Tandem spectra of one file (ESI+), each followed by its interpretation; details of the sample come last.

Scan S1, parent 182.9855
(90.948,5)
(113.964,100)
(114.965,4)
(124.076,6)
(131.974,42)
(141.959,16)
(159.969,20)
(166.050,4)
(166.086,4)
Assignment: Reads as inorganic or metal-containing ion. It comes off at 115 s.

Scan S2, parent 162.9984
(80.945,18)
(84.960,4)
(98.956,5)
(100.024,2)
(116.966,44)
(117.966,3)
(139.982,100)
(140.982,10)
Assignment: Reads as inorganic or metal-containing ion. It comes off at 102 s.

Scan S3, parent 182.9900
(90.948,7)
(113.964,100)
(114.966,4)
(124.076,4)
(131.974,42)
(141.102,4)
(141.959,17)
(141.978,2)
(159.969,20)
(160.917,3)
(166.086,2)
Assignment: Reads as inorganic or metal-containing ion. It comes off at 104 s.

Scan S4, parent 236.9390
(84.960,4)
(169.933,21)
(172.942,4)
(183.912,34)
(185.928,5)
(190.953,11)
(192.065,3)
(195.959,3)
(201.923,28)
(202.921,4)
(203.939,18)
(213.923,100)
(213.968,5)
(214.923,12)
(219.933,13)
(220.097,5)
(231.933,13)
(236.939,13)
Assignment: Reads as inorganic or metal-containing ion. It comes off at 111 s.

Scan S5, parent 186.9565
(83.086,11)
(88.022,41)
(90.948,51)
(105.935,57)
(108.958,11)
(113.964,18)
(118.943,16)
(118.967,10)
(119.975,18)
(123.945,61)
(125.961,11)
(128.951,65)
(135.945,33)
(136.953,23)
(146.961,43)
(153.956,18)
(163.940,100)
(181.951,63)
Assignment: Reads as inorganic or metal-containing ion. It comes off at 114 s.

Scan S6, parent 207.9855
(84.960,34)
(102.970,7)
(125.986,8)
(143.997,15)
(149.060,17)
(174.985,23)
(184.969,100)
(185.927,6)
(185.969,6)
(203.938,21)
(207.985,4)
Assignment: Reads as inorganic or metal-containing ion. It comes off at 106 s.

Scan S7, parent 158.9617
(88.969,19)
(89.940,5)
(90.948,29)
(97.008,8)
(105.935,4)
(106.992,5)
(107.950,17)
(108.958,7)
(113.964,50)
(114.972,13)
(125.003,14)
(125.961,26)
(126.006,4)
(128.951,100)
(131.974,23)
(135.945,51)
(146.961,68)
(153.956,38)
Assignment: Reads as inorganic or metal-containing ion. It comes off at 102 s.

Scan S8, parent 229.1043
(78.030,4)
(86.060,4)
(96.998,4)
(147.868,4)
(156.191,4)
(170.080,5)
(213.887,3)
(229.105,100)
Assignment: Best ion formula, uncertain: C9H18NaO5+. This scan alone may not settle the call. It comes off at 114 s.

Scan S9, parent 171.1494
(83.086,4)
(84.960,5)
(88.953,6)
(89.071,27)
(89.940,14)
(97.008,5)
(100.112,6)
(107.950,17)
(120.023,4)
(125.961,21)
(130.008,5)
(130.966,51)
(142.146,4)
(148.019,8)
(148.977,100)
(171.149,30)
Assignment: Best ion formula, uncertain: C9H19N2O+. Much of the strong signal is not assigned to this ion. It comes off at 106 s.

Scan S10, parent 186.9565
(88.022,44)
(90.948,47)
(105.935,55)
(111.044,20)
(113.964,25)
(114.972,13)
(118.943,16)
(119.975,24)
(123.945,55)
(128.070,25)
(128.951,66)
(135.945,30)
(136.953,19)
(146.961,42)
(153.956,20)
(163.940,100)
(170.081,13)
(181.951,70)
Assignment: Reads as inorganic or metal-containing ion. It comes off at 107 s.

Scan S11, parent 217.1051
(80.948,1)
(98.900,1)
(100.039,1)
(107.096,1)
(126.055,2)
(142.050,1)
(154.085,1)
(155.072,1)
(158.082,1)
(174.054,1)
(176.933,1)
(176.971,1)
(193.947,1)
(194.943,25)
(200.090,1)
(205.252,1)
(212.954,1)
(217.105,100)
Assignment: Reads as inorganic or metal-containing ion. This scan alone may not settle the call. It comes off at 105 s.

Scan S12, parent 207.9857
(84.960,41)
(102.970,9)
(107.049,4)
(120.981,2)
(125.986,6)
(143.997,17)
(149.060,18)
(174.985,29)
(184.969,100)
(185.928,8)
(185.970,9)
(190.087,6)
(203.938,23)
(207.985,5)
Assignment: Reads as inorganic or metal-containing ion. It comes off at 111 s.

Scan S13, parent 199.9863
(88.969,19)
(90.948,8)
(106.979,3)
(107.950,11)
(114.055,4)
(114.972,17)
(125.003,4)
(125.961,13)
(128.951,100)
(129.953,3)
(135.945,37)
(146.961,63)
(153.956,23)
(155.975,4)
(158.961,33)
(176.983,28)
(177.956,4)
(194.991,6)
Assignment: Reads as inorganic or metal-containing ion. It comes off at 104 s.

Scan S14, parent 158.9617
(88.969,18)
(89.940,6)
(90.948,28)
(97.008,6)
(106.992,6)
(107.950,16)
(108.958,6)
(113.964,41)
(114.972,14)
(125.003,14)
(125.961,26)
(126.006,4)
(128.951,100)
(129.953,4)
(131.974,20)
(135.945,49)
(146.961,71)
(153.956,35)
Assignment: Reads as inorganic or metal-containing ion. It comes off at 112 s.

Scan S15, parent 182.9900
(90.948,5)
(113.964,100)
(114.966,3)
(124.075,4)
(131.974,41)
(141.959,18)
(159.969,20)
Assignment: Reads as inorganic or metal-containing ion. It comes off at 109 s.

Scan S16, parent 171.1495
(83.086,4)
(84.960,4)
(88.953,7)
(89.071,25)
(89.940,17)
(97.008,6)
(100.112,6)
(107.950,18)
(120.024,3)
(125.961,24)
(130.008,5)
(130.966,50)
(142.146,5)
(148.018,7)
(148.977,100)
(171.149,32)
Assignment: Best ion formula, uncertain: C9H19N2O+. Much of the strong signal is not assigned to this ion. It comes off at 111 s.

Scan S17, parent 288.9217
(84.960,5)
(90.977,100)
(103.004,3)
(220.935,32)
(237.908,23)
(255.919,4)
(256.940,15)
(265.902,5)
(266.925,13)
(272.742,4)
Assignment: Reads as inorganic or metal-containing ion. It comes off at 109 s.

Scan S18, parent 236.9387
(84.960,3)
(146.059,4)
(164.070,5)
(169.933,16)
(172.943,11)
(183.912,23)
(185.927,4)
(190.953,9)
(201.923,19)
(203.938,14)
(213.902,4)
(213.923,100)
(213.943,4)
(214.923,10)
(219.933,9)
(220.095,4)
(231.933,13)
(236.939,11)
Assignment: Reads as inorganic or metal-containing ion. It comes off at 106 s.

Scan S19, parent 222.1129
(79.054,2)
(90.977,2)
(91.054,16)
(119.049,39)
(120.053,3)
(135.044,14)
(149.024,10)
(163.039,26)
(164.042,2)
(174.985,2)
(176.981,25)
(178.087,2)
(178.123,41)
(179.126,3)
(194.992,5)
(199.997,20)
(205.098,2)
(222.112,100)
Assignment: Best ion formula, uncertain: C12H16NO3+. It comes off at 111 s.
Peak assignments: 79.054 C6H7+; 91.054 C7H7+; 119.049 C8H7O+; 135.044 C8H7O2+ (C4H9NO lost); 149.024 C8H5O3+ (C4H11N lost); 163.039 C9H7O3+ (C3H9N lost); 178.123 C11H16NO+ (CO2 lost); 222.112 precursor

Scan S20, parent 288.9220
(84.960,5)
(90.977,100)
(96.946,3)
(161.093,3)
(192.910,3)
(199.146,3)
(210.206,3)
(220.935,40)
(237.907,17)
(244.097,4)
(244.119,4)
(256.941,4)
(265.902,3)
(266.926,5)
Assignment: Reads as inorganic or metal-containing ion. It comes off at 103 s.

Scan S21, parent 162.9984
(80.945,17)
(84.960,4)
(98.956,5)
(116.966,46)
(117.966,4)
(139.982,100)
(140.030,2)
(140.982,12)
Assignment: Reads as inorganic or metal-containing ion. It comes off at 107 s.

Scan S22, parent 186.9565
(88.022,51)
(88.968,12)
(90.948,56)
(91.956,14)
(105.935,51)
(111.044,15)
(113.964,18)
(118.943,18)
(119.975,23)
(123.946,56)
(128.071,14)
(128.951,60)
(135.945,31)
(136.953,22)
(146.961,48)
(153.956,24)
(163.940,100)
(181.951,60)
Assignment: Reads as inorganic or metal-containing ion. It comes off at 102 s.

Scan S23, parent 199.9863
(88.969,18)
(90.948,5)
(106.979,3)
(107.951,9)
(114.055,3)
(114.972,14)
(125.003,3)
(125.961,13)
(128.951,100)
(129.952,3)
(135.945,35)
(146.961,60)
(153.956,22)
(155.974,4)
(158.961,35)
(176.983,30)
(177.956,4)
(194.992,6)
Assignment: Reads as inorganic or metal-containing ion. It comes off at 111 s.

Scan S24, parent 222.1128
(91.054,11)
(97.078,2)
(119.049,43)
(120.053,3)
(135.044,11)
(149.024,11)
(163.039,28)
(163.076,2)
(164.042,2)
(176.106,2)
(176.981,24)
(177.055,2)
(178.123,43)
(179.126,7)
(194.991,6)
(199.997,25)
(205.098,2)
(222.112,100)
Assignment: Best ion formula, uncertain: C12H16NO3+. It comes off at 106 s.
Peak assignments: 91.054 C7H7+; 119.049 C8H7O+; 135.044 C8H7O2+ (C4H9NO lost); 149.024 C8H5O3+ (C4H11N lost); 163.039 C9H7O3+ (C3H9N lost); 176.106 C11H14NO+ (CH2O2 lost); 177.055 C10H9O3+ (C2H7N lost); 178.123 C11H16NO+ (CO2 lost); 222.112 precursor

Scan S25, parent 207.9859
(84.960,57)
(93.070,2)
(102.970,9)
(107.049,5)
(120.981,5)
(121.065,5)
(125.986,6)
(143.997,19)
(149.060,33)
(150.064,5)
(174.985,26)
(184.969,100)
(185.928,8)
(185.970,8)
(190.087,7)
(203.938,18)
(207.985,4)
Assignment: Reads as inorganic or metal-containing ion. It comes off at 116 s.

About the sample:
Source given for the study: environmental samples
Instrument: Q Exactive
Preparation in this study: Seawater extracted on PPL solid-phase cartridges, eluted with methanol; LC-MS/MS in positive mode on a Q Exactive.
Method: positive mode
Material: seawater dissolved organic matter
Extract: PPL solid-phase extraction
Title: Marine DOM Hawaii K-Bay Survey
